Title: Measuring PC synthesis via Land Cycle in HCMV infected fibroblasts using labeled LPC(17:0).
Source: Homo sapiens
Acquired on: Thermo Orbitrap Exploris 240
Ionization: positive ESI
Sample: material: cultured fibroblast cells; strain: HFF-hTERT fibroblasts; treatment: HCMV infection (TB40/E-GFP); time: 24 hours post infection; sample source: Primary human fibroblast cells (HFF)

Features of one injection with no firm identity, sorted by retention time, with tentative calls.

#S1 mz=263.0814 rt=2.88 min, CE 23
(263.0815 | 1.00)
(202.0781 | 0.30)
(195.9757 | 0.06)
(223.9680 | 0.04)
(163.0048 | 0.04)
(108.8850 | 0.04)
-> Best ion formula, uncertain: C16H11N2O2+.

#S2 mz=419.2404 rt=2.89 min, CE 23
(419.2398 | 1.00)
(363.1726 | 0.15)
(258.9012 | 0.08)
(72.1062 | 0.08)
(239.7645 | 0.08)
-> Best ion formula, uncertain: C22H36NaO6+. This ion alone may not settle the call. The spectrum may be mixed.

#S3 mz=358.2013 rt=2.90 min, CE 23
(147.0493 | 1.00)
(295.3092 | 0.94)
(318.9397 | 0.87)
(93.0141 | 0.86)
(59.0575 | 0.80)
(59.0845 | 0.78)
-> Best ion formula, uncertain: C21H28NO4+. This scan alone may not settle the call.
